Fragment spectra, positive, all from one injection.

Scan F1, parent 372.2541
+++ 30-100%: 261.1847 [C17H25O2+] / 235.1690 [C15H23O2+] / 215.1800 [C16H23+] / 201.1636 [C15H21+] / 189.1642 [C14H21+] / 175.1485 [C13H19+] / 163.1482 [C12H19+] / 161.1325 [C12H17+] / 161.0962 [C11H13O+] / 149.1327 [C11H17+] / 147.1169 [C11H15+] / 135.1168 [C10H15+] / 133.1010 [C10H13+] / 129.0700 [C10H9+] / 121.1012 [C9H13+] / 119.0855 [C9H11+] / 115.0755 [C6H11O2+] / 109.1013 [C8H13+] / 107.0856 [C8H11+] / 105.0699 [C8H9+] / 95.0856 [C7H11+] / 81.0701 [C6H9+]
Result: Ion C23H34NO3+, likely [M+NH4]+ of C23H30O3; structure open. This scan alone may not settle the call. Confidence 0.74. Observed at 321 s.

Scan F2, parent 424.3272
+++ 30-100%: 379.3051 [C20H43O6+ (loss of CH3NO)] / 371.2951 / 239.1489 [C10H23O6+] / 133.0861 [C6H13O3+] / 89.0598 [C4H9O2+] / 85.1014 [C6H13+] / 73.0288 [C3H5O2+] / 71.0859 [C5H11+] / 57.0704 [C4H9+]
++ 5-30%: 372.2983 / 339.2686 / 321.2569 / 243.2090 / 224.0296 / 215.1800 [C16H23+] / 177.1124 [C8H17O4+] / 109.1011 [C8H13+] / 95.0855 [C7H11+] / 87.0441 [C4H7O2+] / 83.0857 [C6H11+]
+ 0-5%: 175.1486 [C13H19+] / 81.0700 [C6H9+]
Result: Ion C21H46NO7+, likely [M+NH4]+ of C21H42O7; structure open. Class: Carboxylic acids and derivatives. Confidence 0.79. Observed at 322 s.
Chance of each structure for C21H42O7 [M+NH4]+: CCCCCCCCCCOCCOCCOCCOCCOCCOC=O (in silico), p=17%; not listed, p=83%

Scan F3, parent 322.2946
+++ 30-100%: 151.0966 [C6H15O4+] / 89.0598 / 57.0704 [C4H9+]
++ 5-30%: 305.2687 [C17H37O4+ (loss of NH3)] / 133.0857 / 107.0705 [C4H11O3+] / 85.1013 [C6H13+] / 71.0858 [C5H11+]
+ 0-5%: 109.1013 / 95.0854
Result: Likely 2-[2-(2-undecoxyethoxy)ethoxy]ethanol, CCCCCCCCCCCOCCOCCOCCO or a close isomer (C17H36O4, [M+NH4]+). Class: Organooxygen compounds. Confidence 0.72. Observed at 322 s.
Chance of each structure for C17H36O4 [M+NH4]+: 2-[2-(2-undecoxyethoxy)ethoxy]ethanol, CCCCCCCCCCCOCCOCCOCCO, p=72%; not listed, p=28%

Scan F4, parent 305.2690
+++ 30-100%: 151.0969 [C6H15O4+] / 89.0598 / 71.0859 [C5H11+] / 57.0704 [C4H9+]
++ 5-30%: 275.1294 / 180.1023 / 149.0959 / 137.0598 / 133.0860 / 119.0857 [C9H11+] / 114.0630 / 113.0597 [C6H9O2+] / 109.1014 [C8H13+] / 107.0853 [C8H11+] / 107.0702 [C4H11O3+] / 91.0542 [C7H7+] / 90.9766 / 85.1013 [C6H13+] / 69.0701 [C5H9+]
+ 0-5%: 95.0860 [C7H11+] / 59.0496 [C3H7O+] / 55.0549 [C4H7+]
Result: [M+H]+ of C17H36O4; a weak lead is 2-[2-(2-undecoxyethoxy)ethoxy]ethanol, CCCCCCCCCCCOCCOCCOCCO or something close to it. Class: Organooxygen compounds. Confidence 0.66. Observed at 322 s.
Chance of each structure for C17H36O4 [M+H]+: 2-[2-(2-undecoxyethoxy)ethoxy]ethanol, CCCCCCCCCCCOCCOCCOCCO, p=66%; 2-[2-[2-(2-methyldecoxy)ethoxy]ethoxy]ethanol, CCCCCCCCC(C)COCCOCCOCCO, p=4%; not listed, p=30%

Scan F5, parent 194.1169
+++ 30-100%: 194.1176 [C11H16NO2+ (precursor)] / 135.0441 [C8H7O2+ (loss of C3H9N)] / 105.0336 [C7H5O+ (loss of C4H11NO)]
++ 5-30%: 177.0548 / 153.0547 / 148.0755 [C9H10NO+ (loss of C2H6O)] / 145.0284 / 135.1166 [C10H15+ (loss of CHNO2)] / 133.1008 [C10H13+ (loss of CH3NO2)] / 133.0646 [C9H9O+ (loss of C2H7NO)] / 129.9790 / 119.0493 [C8H7O+ (loss of C3H9NO)] / 111.9684 / 107.0492 [C7H7O+ (loss of C4H9NO)] / 95.0492 [C6H7O+ (loss of C5H9NO)] / 93.0701 [C7H9+] / 91.0543 [C7H7+] / 89.0597 / 76.0396 [C2H6NO2+] / 58.0657 [C3H8N+]
+ 0-5%: 149.0593 [C9H9O2+ (loss of C2H7N)] / 118.0865 [C5H12NO2+ (loss of C6H4)]
Result: Tentative composition C11H16NO2+. Confidence 0.57. Observed at 323 s.

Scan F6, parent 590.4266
+++ 30-100%: 291.2314 [C19H31O2+] / 133.0860 / 89.0598 / 71.0859 [C5H11+]
++ 5-30%: 573.3945 / 299.1398 / 247.2052 [C17H27O+] / 177.1122 / 165.0914 [C10H13O2+] / 163.1117 [C11H15O+] / 149.0961 [C10H13O+] / 147.0802 [C10H11O+] / 121.0648 [C8H9O+] / 87.0439 [C4H7O2+] / 85.1014 [C6H13+] / 57.0704 [C4H9+]
+ 0-5%: 335.2581 / 209.1166 / 180.1022 / 131.0704
Result: [M+NH4]+ of C31H56O9; a weak lead is CCCCCCCCCc1ccc(OCCOCCOCCOCCOCCOCCOCCOCCO)cc1 or something close to it. Class: Phenol ethers. Confidence 0.52. Observed at 323 s.
Chance of each structure for C31H56O9 [M+NH4]+: CCCCCCCCCc1ccc(OCCOCCOCCOCCOCCOCCOCCOCCO)cc1, p=30%; CCCCCCC(C)(C)c1ccc(OCCOCCOCCOCCOCCOCCOCCOCCO)cc1, p=20%; not listed, p=50%

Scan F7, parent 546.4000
+++ 30-100%: 133.0859 / 121.0648 [C8H9O+] / 89.0598 / 71.0858 [C5H11+]
++ 5-30%: 529.3764 [C29H53O8+ (loss of NH3)] / 447.3474 [C28H47O4+ (loss of CH9NO4)] / 403.2330 [C20H35O8+] / 291.2318 [C19H31O2+] / 253.1347 / 247.2051 [C17H27O+] / 209.1172 [C12H17O3+] / 177.1126 / 165.0912 [C10H13O2+] / 149.0959 [C10H13O+] / 147.0805 [C10H11O+] / 140.0681 / 87.0442 [C4H7O2+] / 85.1013 [C6H13+] / 57.0704 [C4H9+]
+ 0-5%: 335.2578 / 93.0701 [C7H9+]
Result: [M+NH4]+ of C29H52O8; a weak lead is CCCCCCCCCc1ccc(OCCOCCOCCOCCOCCOCCOCCO)cc1 or something close to it. Class: Benzene and substituted derivatives. Confidence 0.52. Observed at 324 s.
Chance of each structure for C29H52O8 [M+NH4]+: CCCCCCCCCc1ccc(OCCOCCOCCOCCOCCOCCOCCO)cc1, p=22%; CCCCCCC(C)(C)c1ccc(OCCOCCOCCOCCOCCOCCOCCO)cc1, p=18%; not listed, p=60%

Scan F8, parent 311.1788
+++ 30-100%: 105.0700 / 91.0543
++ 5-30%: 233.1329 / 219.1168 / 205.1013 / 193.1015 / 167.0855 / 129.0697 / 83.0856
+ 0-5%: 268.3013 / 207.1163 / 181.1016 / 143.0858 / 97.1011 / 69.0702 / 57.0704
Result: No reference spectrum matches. Ranked ion formulas (unconfirmed): C24H23+ (93% of fragment height); C16H27N2O2S+ (96% of fragment height). Assuming C24H23+: peaks explained: 233.1329 C18H17+, 219.1168 C17H15+, 207.1163 C16H15+, 205.1013 C16H13+, 193.1015 C15H13+, 167.0855 C13H11+, 143.0858 C11H11+, 129.0697 C10H9+, 105.0700 C8H9+, 91.0543 C7H7+, 83.0856 C6H11+, 57.0704 C4H9+. Observed at 324 s.

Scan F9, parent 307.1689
+++ 30-100%: 143.0856 [C11H11+] / 129.0699 [C10H9+] / 117.0699 [C9H9+] / 105.0336 [C7H5O+] / 91.0543 [C7H7+]
++ 5-30%: 275.1429 [C20H19O+ (loss of CH4O)] / 257.1323 [C20H17+ (loss of CH6O2)] / 245.1324 [C19H17+ (loss of C2H6O2)] / 229.1011 [C18H13+ (loss of C3H10O2)] / 219.1171 [C17H15+ (loss of C4H8O2)] / 217.1014 [C17H13+ (loss of C4H10O2)] / 215.0856 / 205.1013 [C16H13+] / 179.0857 [C14H11+] / 169.1014 [C13H13+] / 167.0858 [C13H11+] / 155.0855 [C12H11+] / 145.0650 [C10H9O+] / 141.0699 [C11H9+] / 135.0804 [C9H11O+] / 131.0855 [C10H11+] / 105.0699 [C8H9+]
Result: Ion C21H23O2+, likely [M+H]+ of C21H22O2; structure open. Confidence 0.75. Observed at 324 s.

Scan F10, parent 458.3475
+++ 30-100%: 315.1802 [C16H27O6+] / 165.0912 [C10H13O2+] / 133.0860 / 121.0649 [C8H9O+] / 89.0598 / 85.1013 [C6H13+] / 71.0859 [C5H11+]
++ 5-30%: 441.3216 [C25H45O6+ (loss of NH3)] / 316.1835 / 291.2312 / 247.2057 [C17H27O+] / 227.1286 [C12H19O4+] / 209.1174 [C12H17O3+] / 177.1121 / 147.0810 [C10H11O+] / 119.0857 [C9H11+] / 93.0700 [C7H9+] / 57.0704 [C4H9+]
+ 0-5%: 447.3448 / 271.1520
Result: [M+NH4]+ of C25H44O6; a weak lead is CCCCCCCCCc1ccc(OCCOCCOCCOCCOCCO)cc1 or something close to it. Class: Benzene and substituted derivatives. Confidence 0.51. Observed at 325 s.
Chance of each structure for C25H44O6 [M+NH4]+: CCCCCCC(C)(C)c1ccc(OCCOCCOCCOCCOCCO)cc1, p=28%; CCCCCCCCCc1ccc(OCCOCCOCCOCCOCCO)cc1, p=14%; not listed, p=58%

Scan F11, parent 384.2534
+++ 30-100%: 343.2059 / 161.0960 [C11H13O+] / 131.0857 [C10H11+] / 129.0699 [C10H9+] / 59.0496 [C3H7O+]
++ 5-30%: 262.2531 / 257.1317 / 245.1337 / 184.0736 / 169.1008 [C13H13+] / 143.0855 [C11H11+] / 141.0699 [C11H9+] / 121.1010 [C9H13+] / 117.0910 [C6H13O2+] / 117.0701 [C9H9+] / 109.1015 [C8H13+] / 105.0334 [C7H5O+] / 95.0857 [C7H11+] / 91.0543 [C7H7+] / 87.0442 [C4H7O2+] / 81.0701 [C6H9+] / 76.0759
Result: Ion C24H34NO3+, likely [M+NH4]+ of C24H30O3; structure open. Confidence 0.86. Observed at 325 s.

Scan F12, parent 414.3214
+++ 30-100%: 271.1538 [C14H23O5+] / 165.0912 [C10H13O2+] / 121.0649 [C8H9O+] / 119.0857 [C9H11+] / 89.0598 / 71.0859 [C5H11+]
++ 5-30%: 397.2953 [C23H41O5+ (loss of NH3)] / 291.2304 / 272.1565 / 209.1175 [C12H17O3+] / 183.1023 [C10H15O3+] / 177.1127 / 147.0806 [C10H11O+] / 133.0860 / 93.0700 [C7H9+] / 85.1014 [C6H13+] / 57.0704 [C4H9+]
+ 0-5%: 247.2056 / 184.0730 / 135.0805 [C9H11O+] / 91.0543
Result: [M+NH4]+ of C23H40O5; a weak lead is nonoxynol 4, CCCCCCCCCc1ccc(OCCOCCOCCOCCO)cc1 or something close to it. Confidence 0.51. Observed at 325 s.
Chance of each structure for C23H40O5 [M+NH4]+: CCCCCCC(C)(C)c1ccc(OCCOCCOCCOCCO)cc1, p=30%; nonoxynol 4, CCCCCCCCCc1ccc(OCCOCCOCCOCCO)cc1, p=19%; not listed, p=51%

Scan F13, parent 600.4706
+++ 30-100%: 133.0861 [C6H13O3+] / 89.0598 [C4H9O2+]
++ 5-30%: 415.2536 [C18H39O10+] / 177.1118 [C8H17O4+] / 87.0443 [C4H7O2+] / 85.1012 [C6H13+] / 73.0289 [C3H5O2+] / 71.0858 [C5H11+] / 57.0704 [C4H9+]
+ 0-5%: 433.3367 / 242.2850 / 221.1383
Result: Likely Polidocanol, CCCCCCCCCCCCOCCOCCOCCOCCOCCOCCOCCOCCOCCO or a close isomer (C30H62O10, [M+NH4]+). Class: Organooxygen compounds. Confidence 0.84. Observed at 326 s.
Chance of each structure for C30H62O10 [M+NH4]+: Polidocanol, CCCCCCCCCCCCOCCOCCOCCOCCOCCOCCOCCOCCOCCO, p=84%; not listed, p=16%

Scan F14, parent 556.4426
+++ 30-100%: 133.0860 [C6H13O3+] / 89.0598 [C4H9O2+] / 87.0442 [C4H7O2+]
++ 5-30%: 371.2276 [C16H35O9+] / 177.1121 [C8H17O4+] / 73.0288 [C3H5O2+] / 59.0497 [C3H7O+]
+ 0-5%: 71.0858 [C5H11+] / 57.0704 [C4H9+]
Result: [M+NH4]+ of C28H58O9; a weak lead is Octaethylene glycol monododecyl ether, CCCCCCCCCCCCOCCOCCOCCOCCOCCOCCOCCOCCO or something close to it. Class: Organooxygen compounds. Confidence 0.54. Observed at 326 s.
Chance of each structure for C28H58O9 [M+NH4]+: Octaethylene glycol monododecyl ether, CCCCCCCCCCCCOCCOCCOCCOCCOCCOCCOCCOCCO, p=54%; not listed, p=46%

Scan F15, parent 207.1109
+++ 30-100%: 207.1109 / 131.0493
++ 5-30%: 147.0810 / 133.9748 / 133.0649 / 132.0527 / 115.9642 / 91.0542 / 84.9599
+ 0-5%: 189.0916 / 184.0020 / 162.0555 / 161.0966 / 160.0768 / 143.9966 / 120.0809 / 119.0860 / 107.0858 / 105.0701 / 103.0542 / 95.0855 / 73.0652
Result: Tentative composition C9H16N2NaO2+. Another ion of the same compound would help confirm this. Observed at 326 s.

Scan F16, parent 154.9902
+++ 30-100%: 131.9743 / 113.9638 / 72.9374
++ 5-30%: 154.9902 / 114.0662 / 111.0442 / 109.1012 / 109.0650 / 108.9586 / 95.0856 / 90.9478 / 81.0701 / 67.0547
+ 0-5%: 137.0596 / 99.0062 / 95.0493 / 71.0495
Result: Reads as inorganic or metal-containing ion. Confidence 0.80. Observed at 327 s.

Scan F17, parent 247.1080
+++ 30-100%: 129.0659 [C5H9N2O2+ (*NC1CCC(=O)NC1=O)] / 124.0870 / 91.0543 [C7H7+ benzyl/tropylium] / 84.0446 [C4H6NO+]
++ 5-30%: 136.0759 [C8H10NO+ (*NC(=O)Cc1ccccc1)]
+ 0-5%: 143.0860 / 130.0499 [C5H8NO3+] / 117.0700 / 102.0551 / 83.0605
Result: Likely Antineoplaston A10, O=C1CCC(NC(=O)Cc2ccccc2)C(=O)N1 (C13H14N2O3, [M+H]+). Confidence 0.78. Observed at 327 s.
Chance of each structure: Antineoplaston A10, O=C1CCC(NC(=O)Cc2ccccc2)C(=O)N1 as [M+H]+, p=78%; Phenylacetylglutamine, NC(=O)CCC(NC(=O)Cc1ccccc1)C(=O)O as [M+H-H2O]+, p=14%; not listed, p=8%

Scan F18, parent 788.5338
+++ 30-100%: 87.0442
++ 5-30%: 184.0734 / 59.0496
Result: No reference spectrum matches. No confident formula. By mass alone: 87.0442 C4H7O2+, 59.0496 C3H7O+. Observed at 327 s.

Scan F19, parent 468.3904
+++ 30-100%: 283.1747 [C12H27O7+] / 133.0860 / 89.0598
++ 5-30%: 177.1122 / 85.1013 [C6H13+] / 71.0859 [C5H11+] / 57.0704 [C4H9+]
+ 0-5%: 239.1487 [C10H23O6+] / 195.1226 / 107.0706 / 87.0443
Result: Ion C24H54NO7+, likely [M+NH4]+ of C24H50O7; structure open. Class: Organooxygen compounds. Confidence 0.84. Observed at 327 s.
Chance of each structure for C24H50O7 [M+NH4]+: Hexaethylene glycol monododecyl ether, CCCCCCCCCCCCOCCOCCOCCOCCOCCOCCO, p=38%; CCCCCCCCCCC(C)OCCOCCOCCOCCOCCOCCO (in silico), p=5%; not listed, p=57%

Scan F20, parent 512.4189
+++ 30-100%: 133.0861 [C6H13O3+] / 89.0598 [C4H9O2+] / 59.0497 [C3H7O+]
++ 5-30%: 495.3890 [C26H55O8+ (loss of NH3)] / 447.3476 / 327.2015 [C14H31O8+] / 177.1121 [C8H17O4+] / 175.1329 [C9H19O3+] / 117.0910 [C6H13O2+] / 87.0442 [C4H7O2+] / 85.1014 [C6H13+] / 73.0287 [C3H5O2+] / 71.0860 [C5H11+] / 57.0705 [C4H9+] / 57.0340 [C3H5O+]
Result: Ion C26H58NO8+, likely [M+NH4]+ of C26H54O8; structure open. Confidence 0.81. Observed at 328 s.
Chance of each structure for C26H54O8 [M+NH4]+: Dodecylheptaglycol, CCCCCCCCCCCCOCCOCCOCCOCCOCCOCCOCCO, p=47%; CCCCCCCCCCC(C)OCCOCCOCCOCCOCCOCCOCCO (in silico), p=3%; not listed, p=50%

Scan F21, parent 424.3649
+++ 30-100%: 239.1491 [C10H23O6+] / 133.0860 / 89.0598
++ 5-30%: 177.1125 / 151.0968 [C6H15O4+] / 85.1014 [C6H13+] / 71.0859 [C5H11+] / 57.0704 [C4H9+]
+ 0-5%: 407.3364 / 240.1526 / 195.1233 [C8H19O5+] / 107.0702 / 73.0290 [C3H5O2+]
Result: Likely Laureth-5, CCCCCCCCCCCCOCCOCCOCCOCCOCCO or a close isomer (C22H46O6, [M+NH4]+). Class: Organooxygen compounds. Confidence 0.77. Observed at 328 s.
Chance of each structure for C22H46O6 [M+NH4]+: Laureth-5, CCCCCCCCCCCCOCCOCCOCCOCCOCCO, p=49%; CCCCCCCCCCC(C)OCCOCCOCCOCCOCCO, p=17%; CCCCCCCCCC(CC)OCCOCCOCCOCCOCCO, p=9%; CCCCCCCC(CCCC)OCCOCCOCCOCCOCCO, p=4%; not listed, p=21%

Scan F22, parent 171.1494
+++ 30-100%: 171.1493 [C9H19N2O+ (precursor)] / 89.0711 [C3H9N2O+ (loss of C6H10)] / 72.0447 [C3H6NO+ (loss of C6H13N)]
++ 5-30%: 130.0500 / 126.0915 [C7H12NO+ (loss of C2H7N)] / 125.0963 [C8H13O+ (loss of CH6N2)] / 100.0758 [C5H10NO+ (loss of C4H9N)] / 97.1013 [C7H13+ (loss of C2H6N2O)] / 97.0649 [C6H9O+ (loss of C3H10N2)] / 95.0130 / 84.0445 [C4H6NO+ (loss of C5H13N)] / 83.0857 [C6H11+ (loss of C3H8N2O)] / 69.0702 [C5H9+] / 55.0548 [C4H7+]
+ 0-5%: 124.0395 / 107.0855 [C8H11+ (loss of CH8N2O)] / 107.0492 / 96.0162 / 83.0493 [C5H7O+ (loss of C4H12N2)] / 81.0701 [C6H9+ (loss of C3H10N2O)] / 79.0544 [C6H7+ (loss of C3H12N2O)] / 55.0184 [C3H3O+]
Result: Ion C9H19N2O+, likely [M+H]+ of C9H18N2O; structure open. Confidence 0.90. Observed at 328 s.
Chance of each structure for C9H18N2O [M+H]+: 3-Cyclohexyl-1,1-dimethylurea, CN(C)C(=O)NC1CCCCC1, p=14%; not listed, p=86%

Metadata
Species: Homo sapiens
Mass spectrometer: Q Exactive
Material: urine
Clinical group: healthy
Method: C18 positive ESI, Q Exactive
Extract: methanol
Data set: Amerindians UrbanizationGradient
